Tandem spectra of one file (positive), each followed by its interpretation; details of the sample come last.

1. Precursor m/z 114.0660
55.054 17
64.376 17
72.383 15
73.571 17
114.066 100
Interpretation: Tentative composition C4H8N3O+. This scan alone may not settle the call. tR 607 s. Energy setting: 35.

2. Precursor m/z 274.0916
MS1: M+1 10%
70.065 57 C4H8N+
121.028 100 C7H5O2+
178.213 30
223.113 32
226.898 34
Interpretation: Tentative composition C11H16NO7+. tR 608 s. Energy setting: 35.
Structure candidates for C11H17NO8 [M+H-H2O]+, most likely first: 5-N-Acetyl-2-deoxy-2,3-didehydro-neuraminic acid, CC(=O)NC1C(O)C=C(C(=O)O)OC1C(O)C(O)CO: 0.29; other: 0.71

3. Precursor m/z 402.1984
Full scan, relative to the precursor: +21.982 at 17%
65.910 24
70.065 100 C4H8N+
127.086 29 C6H11N2O+
141.102 41 C7H13N2O+
214.270 26
244.129 52 C10H18N3O4+
246.804 27
276.887 30
Interpretation: Ion C16H28N5O7+, likely [M+H]+ of C16H27N5O7; structure open. Class: Polypeptides. This scan alone may not settle the call. tR 609 s. Energy setting: 35.

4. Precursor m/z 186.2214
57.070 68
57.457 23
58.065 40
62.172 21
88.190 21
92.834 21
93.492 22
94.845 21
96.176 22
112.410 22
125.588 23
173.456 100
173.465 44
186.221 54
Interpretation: The ion is C12H28N+. This scan alone may not settle the call. Some main peaks are unassigned, so the spectrum may be mixed. tR 610 s. Energy setting: 35.

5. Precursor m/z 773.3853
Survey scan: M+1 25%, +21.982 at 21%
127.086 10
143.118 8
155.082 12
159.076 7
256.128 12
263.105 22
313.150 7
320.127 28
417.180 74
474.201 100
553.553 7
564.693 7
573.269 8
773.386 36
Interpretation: Unassigned. tR 610 s. Energy setting: 35.

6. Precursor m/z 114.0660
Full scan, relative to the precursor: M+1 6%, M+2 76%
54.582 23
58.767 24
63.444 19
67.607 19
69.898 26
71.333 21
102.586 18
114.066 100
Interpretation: Tentative composition C4H8N3O+. This scan alone may not settle the call. tR 610 s. Energy setting: 35.

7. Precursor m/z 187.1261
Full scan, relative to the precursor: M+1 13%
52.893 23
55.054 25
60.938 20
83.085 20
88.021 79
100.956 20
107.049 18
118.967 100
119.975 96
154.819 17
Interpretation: Reads as inorganic or metal-containing ion. This scan alone may not settle the call. tR 610 s. Energy setting: 35.

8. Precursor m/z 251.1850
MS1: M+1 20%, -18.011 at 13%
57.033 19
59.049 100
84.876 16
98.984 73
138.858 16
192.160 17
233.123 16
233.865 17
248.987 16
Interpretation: The ion is C12H27O5+. This scan alone may not settle the call. Some main peaks are unassigned, so the spectrum may be mixed. tR 611 s. Energy setting: 35.

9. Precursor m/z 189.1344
60.055 21
70.065 100 C4H8N+
130.086 28 C6H12NO2+
146.074 6
172.108 12 C7H14N3O2+
189.134 13 C7H17N4O2+ precursor
Interpretation: [M+H]+ of C7H16N4O2; probably Arginine methyl ester, COC(=O)C(N)CCCN=C(N)N or a near isomer. Class: Carboxylic acids and derivatives. tR 611 s. Energy setting: 35.

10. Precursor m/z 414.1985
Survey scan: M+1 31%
70.065 70 C4H8N+
85.101 26 C6H13+
121.064 26 C8H9O+
143.081 26 C6H11N2O2+
155.114 21
165.090 24 C10H13O2+
169.097 38 C8H13N2O2+
171.076 25 C7H11N2O3+
171.137 22 C10H19O2+
175.799 21
244.129 59 C10H18N3O4+
271.153 71 C14H23O5+
339.166 22 C15H23N4O5+
414.198 100 C17H28N5O7+ precursor
Interpretation: Ion C17H28N5O7+, likely [M+H]+ of C17H27N5O7; structure open. Class: Polypeptides. This scan alone may not settle the call. tR 612 s. Energy setting: 35.
Structure candidates for C17H27N5O7 [M+H]+, most likely first: CC(NC(=O)C1CCCN1C(=O)CNC(=O)C1CC(O)CN1)C(=O)NCC(=O)O (in silico): 0.15; other: 0.85

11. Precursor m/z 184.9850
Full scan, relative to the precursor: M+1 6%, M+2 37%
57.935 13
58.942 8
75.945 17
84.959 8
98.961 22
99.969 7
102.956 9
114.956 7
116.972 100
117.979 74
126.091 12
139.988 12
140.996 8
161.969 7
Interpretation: Reads as inorganic or metal-containing ion. tR 612 s. Energy setting: 35.

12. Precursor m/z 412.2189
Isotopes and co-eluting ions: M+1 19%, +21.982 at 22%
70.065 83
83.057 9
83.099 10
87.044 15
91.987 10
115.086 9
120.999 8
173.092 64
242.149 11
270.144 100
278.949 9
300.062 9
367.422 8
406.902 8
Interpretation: Unknown. tR 613 s. Energy setting: 35.

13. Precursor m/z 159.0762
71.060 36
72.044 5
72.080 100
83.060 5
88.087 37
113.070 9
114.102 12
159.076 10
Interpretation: Unassigned. The spectrum may be mixed. tR 613 s. Energy setting: 35.

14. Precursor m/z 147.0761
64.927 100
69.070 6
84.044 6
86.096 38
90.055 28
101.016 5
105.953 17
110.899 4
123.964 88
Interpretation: The ion is C5H11N2O3+. Some main peaks are unassigned, so the spectrum may be mixed. The spectrum may be mixed. tR 614 s. Energy setting: 35.

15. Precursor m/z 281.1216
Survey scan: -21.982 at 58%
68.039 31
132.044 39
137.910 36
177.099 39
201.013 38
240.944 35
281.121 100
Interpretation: Tentative composition C10H18N4NaO4+. This scan alone may not settle the call. tR 616 s. Energy setting: 35.

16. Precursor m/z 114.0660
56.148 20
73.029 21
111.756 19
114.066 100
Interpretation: Tentative composition C4H8N3O+. This scan alone may not settle the call. tR 618 s. Energy setting: 35.

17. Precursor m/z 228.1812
57.070 23 C4H9+
70.065 100 C4H8N+
76.965 17
97.037 19
210.867 23
211.155 20 C10H19N4O+
228.181 77 C10H22N5O+ precursor
Interpretation: Ion C10H22N5O+, likely [M+H]+ of C10H21N5O; structure open. Class: Carboxylic acids and derivatives. This scan alone may not settle the call. The spectrum may be mixed. tR 618 s. Energy setting: 35.
Structure candidates for C10H21N5O [M+H]+, most likely first: N=C(N)NCCCCNC(=O)C1CCCN1 (in silico): 0.14; other: 0.86

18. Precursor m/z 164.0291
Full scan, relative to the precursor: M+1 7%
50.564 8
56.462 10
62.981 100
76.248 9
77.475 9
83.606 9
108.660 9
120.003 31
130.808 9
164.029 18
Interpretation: Reads as inorganic or metal-containing ion. This scan alone may not settle the call. tR 618 s. Energy setting: 35.

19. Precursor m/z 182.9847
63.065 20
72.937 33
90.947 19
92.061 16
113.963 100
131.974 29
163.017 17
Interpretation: Reads as inorganic or metal-containing ion. tR 618 s. Energy setting: 35.

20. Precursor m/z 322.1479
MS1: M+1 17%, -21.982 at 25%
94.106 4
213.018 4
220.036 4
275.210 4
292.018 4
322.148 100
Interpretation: Tentative composition C12H21N5NaO4+. This scan alone may not settle the call. tR 619 s. Energy setting: 35.

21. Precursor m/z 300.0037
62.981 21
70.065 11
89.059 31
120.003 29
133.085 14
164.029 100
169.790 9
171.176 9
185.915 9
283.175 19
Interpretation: Not annotated. tR 620 s. Energy setting: 35.

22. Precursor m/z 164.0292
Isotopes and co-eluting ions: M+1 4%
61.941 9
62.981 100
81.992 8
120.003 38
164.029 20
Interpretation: Reads as inorganic or metal-containing ion. This scan alone may not settle the call. tR 622 s. Energy setting: 35.

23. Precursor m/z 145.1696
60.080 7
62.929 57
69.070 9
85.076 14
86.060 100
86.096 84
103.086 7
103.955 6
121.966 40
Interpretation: Tentative composition C8H21N2+. Some main peaks are unassigned, so the spectrum may be mixed. The spectrum may be mixed. tR 623 s. Energy setting: 35.

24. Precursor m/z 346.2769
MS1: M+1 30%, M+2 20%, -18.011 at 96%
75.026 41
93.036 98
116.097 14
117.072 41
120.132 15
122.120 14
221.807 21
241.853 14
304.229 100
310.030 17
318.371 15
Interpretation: Losses from the precursor: C3H6 to 304.229. Ranked ion formulas (unconfirmed): C19H40NO2S+ 0.18. tR 623 s. Energy setting: 35.

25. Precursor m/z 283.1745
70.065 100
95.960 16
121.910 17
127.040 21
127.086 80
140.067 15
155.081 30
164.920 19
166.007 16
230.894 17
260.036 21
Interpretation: No confident match or formula. The spectrum may be mixed. tR 624 s. Energy setting: 35.

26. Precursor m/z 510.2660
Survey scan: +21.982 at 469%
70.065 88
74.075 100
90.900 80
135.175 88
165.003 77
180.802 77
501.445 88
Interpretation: Tentative composition C22H36N7O7+. This scan alone may not settle the call. Some main peaks are unassigned, so the spectrum may be mixed. tR 624 s. Energy setting: 35.

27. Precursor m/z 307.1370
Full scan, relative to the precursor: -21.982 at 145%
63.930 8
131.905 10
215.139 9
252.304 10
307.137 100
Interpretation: The ion is C12H20N4NaO4+. Another ion of the same compound would help confirm this. tR 625 s. Energy setting: 35.

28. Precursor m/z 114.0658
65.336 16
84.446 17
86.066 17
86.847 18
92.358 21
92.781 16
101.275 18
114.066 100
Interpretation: Tentative composition C4H8N3O+. This scan alone may not settle the call. tR 626 s. Energy setting: 35.

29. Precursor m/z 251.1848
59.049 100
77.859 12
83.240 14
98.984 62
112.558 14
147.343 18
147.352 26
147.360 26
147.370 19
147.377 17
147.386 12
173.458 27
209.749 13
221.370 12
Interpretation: Tentative composition C12H27O5+. Some main peaks are unassigned, so the spectrum may be mixed. The spectrum may be mixed. tR 626 s. Energy setting: 35.

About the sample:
Source: Homo sapiens
Instrument: Obitrap ID-X Tribrid
Material: tibial bone
Clinical group: deceased body donor
Method: HILIC, positive ESI, metabolomics
Decomposition stage: Skeletonised
Time: 872 days post-mortem
Dataset: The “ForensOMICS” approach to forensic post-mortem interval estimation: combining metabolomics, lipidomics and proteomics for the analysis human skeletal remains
